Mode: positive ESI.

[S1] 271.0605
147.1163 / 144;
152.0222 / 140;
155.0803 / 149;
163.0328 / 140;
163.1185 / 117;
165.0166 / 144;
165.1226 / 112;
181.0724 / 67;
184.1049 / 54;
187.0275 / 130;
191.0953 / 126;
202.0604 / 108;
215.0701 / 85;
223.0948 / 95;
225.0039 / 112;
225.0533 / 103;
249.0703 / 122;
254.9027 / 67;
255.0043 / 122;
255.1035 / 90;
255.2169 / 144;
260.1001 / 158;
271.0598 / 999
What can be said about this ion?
Ion formula probably C15H11O5+. This scan alone may not settle the call. Much of the strong signal is not assigned to this ion. tR 5.4 min.

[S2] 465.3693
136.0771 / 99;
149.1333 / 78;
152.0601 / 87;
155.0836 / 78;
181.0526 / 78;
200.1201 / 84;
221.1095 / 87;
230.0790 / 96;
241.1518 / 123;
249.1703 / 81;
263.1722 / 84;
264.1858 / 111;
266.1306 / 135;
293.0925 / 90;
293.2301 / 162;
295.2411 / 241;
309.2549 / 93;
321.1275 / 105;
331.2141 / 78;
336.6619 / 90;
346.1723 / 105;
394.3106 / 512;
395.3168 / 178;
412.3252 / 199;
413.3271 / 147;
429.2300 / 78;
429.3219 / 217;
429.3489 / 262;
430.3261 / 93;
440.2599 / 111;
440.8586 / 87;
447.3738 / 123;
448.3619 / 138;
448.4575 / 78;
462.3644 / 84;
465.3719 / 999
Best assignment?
Ion formula probably C27H49N2O4+. tR 5.4 min.

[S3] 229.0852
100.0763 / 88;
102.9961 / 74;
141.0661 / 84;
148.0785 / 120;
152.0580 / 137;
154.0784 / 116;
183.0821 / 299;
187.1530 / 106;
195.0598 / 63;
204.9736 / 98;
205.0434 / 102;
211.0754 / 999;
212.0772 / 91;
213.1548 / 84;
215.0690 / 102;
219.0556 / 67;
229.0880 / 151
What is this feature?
Precursor loses H2O to 211.0754. Fragments with one fitting formula: 100.0763 C5H10NO+. tR 5.4 min.

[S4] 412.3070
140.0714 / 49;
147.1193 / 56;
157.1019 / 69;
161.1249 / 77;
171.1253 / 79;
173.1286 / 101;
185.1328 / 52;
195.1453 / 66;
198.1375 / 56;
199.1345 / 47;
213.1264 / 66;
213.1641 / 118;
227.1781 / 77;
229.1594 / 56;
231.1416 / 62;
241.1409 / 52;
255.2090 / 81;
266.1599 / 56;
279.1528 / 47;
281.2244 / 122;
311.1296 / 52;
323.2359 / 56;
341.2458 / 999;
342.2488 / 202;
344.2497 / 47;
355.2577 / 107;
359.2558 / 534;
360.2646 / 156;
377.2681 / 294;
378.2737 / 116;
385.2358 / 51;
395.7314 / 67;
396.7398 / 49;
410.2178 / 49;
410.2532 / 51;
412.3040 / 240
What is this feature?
Ion formula probably C23H42NO5+. This scan alone may not settle the call. tR 6.1 min.

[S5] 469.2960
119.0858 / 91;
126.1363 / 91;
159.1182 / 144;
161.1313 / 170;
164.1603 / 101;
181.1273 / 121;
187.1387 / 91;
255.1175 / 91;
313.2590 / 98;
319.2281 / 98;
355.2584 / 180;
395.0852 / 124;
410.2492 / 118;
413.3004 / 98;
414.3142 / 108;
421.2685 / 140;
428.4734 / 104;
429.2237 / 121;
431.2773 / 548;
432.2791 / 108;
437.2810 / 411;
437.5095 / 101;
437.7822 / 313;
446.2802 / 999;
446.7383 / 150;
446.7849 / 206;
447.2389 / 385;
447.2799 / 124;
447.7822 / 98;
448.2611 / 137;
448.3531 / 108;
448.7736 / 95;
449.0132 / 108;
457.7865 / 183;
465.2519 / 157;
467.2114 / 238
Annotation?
Fragments with one fitting formula: 119.0858 C9H11+. tR 6.2 min.

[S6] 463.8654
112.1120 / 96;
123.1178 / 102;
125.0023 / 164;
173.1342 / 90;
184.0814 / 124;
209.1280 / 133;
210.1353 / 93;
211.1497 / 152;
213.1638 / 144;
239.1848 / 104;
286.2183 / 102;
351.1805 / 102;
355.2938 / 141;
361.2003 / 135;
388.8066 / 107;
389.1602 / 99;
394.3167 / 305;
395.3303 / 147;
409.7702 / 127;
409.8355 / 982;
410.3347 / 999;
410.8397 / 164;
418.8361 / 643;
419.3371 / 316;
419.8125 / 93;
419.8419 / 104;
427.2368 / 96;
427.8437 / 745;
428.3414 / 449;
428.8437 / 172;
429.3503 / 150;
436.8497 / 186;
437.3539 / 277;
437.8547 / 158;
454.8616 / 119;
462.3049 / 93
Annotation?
Precursor loses 3 H2O to 409.8355. Fragments with one fitting formula: 123.1178 C9H15+, 112.1120 C7H14N+. tR 6.9 min.

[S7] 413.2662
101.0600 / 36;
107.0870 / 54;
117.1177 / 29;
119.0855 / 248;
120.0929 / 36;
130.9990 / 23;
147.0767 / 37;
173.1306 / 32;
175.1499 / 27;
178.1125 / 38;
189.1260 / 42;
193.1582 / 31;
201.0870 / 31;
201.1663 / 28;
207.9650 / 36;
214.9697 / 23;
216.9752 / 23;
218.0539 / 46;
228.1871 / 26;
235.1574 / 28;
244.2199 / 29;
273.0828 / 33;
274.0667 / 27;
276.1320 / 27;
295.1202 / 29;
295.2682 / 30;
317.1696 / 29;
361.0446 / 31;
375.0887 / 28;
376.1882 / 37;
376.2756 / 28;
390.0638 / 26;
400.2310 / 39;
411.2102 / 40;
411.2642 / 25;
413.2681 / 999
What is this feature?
The ion is C24H38NaO4+. Another ion of the same compound would help confirm this. tR 7.1 min.

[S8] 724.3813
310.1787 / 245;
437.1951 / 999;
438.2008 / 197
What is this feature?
Formula candidates: C39H54N3O10+, score 0.10. tR 7.3 min.

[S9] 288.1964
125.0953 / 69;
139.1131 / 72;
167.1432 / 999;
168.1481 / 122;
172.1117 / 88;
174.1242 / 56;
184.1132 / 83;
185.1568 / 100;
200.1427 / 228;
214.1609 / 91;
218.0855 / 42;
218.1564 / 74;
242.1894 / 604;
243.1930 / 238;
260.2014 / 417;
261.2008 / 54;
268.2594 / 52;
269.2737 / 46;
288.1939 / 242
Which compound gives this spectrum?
Precursor loses CO to 260.2014. tR 7.5 min.

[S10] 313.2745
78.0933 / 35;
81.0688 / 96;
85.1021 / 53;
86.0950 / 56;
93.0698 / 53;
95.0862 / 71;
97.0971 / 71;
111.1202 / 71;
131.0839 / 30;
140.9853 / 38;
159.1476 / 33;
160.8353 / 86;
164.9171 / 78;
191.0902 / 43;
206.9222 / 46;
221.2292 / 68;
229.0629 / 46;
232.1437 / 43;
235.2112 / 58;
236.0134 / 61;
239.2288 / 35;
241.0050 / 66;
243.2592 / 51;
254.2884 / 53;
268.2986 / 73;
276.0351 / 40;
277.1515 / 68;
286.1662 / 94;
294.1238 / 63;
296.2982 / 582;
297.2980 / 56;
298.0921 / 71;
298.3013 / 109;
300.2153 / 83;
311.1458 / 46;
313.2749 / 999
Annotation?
Ion formula probably C19H37O3+. The call may need more than this one scan. tR 8.0 min.

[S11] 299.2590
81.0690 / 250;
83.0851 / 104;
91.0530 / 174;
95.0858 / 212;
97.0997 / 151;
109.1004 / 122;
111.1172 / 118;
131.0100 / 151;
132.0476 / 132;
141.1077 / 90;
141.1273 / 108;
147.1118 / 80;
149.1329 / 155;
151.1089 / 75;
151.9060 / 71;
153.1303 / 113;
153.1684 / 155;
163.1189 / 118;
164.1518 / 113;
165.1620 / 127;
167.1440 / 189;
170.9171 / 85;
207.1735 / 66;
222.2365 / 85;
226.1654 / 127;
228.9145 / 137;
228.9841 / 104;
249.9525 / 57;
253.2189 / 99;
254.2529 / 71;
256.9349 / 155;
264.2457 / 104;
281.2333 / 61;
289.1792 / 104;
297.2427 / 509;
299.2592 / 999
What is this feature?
Ion formula probably C18H35O3+. tR 9.3 min.

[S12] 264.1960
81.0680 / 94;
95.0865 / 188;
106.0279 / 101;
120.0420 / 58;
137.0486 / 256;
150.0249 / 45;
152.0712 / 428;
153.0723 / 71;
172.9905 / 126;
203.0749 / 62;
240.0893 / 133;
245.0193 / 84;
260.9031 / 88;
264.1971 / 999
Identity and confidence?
Ion formula probably C16H26NO2+. Estimated probability 0.83. tR 9.3 min.
Assigned peaks: m/z 95.0865 C7H11+; m/z 137.0486 C7H7NO2+•; m/z 152.0712 C8H10NO2+; m/z 264.1971 C16H26NO2+ (precursor)

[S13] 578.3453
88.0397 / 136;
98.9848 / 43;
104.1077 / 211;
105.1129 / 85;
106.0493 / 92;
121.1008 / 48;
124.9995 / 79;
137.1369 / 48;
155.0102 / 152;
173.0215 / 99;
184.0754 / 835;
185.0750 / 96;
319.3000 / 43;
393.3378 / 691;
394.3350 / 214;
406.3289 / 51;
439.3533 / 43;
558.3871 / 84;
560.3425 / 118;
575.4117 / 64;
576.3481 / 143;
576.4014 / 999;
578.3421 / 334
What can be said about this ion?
The ion is C28H53NO9P+. tR 9.4 min.

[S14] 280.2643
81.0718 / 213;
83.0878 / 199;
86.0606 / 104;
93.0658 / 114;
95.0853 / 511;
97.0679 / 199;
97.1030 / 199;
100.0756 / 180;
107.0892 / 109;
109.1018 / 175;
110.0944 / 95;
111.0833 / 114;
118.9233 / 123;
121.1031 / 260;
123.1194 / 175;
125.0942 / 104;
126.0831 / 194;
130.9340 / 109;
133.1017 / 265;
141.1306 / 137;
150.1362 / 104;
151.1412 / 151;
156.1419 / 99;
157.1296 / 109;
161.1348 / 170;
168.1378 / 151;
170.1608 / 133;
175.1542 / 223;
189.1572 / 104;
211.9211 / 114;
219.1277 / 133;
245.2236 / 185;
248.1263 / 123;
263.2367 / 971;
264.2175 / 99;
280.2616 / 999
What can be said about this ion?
Fragments with one fitting formula: 109.1018 C8H13+, 95.0853 C7H11+, 86.0606 C4H8NO+. tR 9.4 min.

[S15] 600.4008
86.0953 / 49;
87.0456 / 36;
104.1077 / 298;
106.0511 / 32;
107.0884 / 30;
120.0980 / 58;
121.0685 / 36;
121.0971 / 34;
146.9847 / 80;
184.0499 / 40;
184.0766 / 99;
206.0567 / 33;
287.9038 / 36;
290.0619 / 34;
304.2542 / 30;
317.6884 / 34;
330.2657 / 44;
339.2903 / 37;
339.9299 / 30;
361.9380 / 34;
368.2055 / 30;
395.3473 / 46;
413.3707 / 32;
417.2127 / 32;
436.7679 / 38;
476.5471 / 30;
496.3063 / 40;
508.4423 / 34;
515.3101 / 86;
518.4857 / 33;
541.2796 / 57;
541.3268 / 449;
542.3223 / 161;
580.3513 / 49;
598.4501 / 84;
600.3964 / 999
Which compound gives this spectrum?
Fragments with one fitting formula: 121.0971 C4H13N2O2+, 104.1077 C5H14NO+. Possible markers: 104.1077 (choline). tR 10.1 min.

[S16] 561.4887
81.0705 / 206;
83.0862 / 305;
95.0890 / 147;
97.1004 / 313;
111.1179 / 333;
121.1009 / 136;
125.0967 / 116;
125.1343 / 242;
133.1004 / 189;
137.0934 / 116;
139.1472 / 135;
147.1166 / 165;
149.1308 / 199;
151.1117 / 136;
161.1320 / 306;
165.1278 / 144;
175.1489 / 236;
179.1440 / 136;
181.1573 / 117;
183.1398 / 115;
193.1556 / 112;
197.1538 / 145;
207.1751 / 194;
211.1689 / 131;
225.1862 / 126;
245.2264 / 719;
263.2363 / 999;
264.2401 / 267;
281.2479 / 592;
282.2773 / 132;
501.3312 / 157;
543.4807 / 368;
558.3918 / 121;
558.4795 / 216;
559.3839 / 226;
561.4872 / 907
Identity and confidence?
Ion formula probably C36H65O4+. This scan alone may not settle the call. tR 10.3 min.

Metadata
Organism: Mus musculus
Acquired on: Bruker impact HD (Q-TOF)
Study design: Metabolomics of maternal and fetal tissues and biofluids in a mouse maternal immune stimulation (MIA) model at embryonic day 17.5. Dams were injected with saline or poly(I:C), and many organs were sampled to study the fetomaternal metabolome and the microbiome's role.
Preparation in this study: Tissue and biofluid extracts analysed by LC-MS/MS on a Bruker impact HD Q-TOF.
Sample metadata: material: colon; treatment: saline (vehicle control); time: embryonic day 17.5
Project: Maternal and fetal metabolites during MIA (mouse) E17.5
Keywords: Microbiome, pregnancy, fetomaternal
Accession: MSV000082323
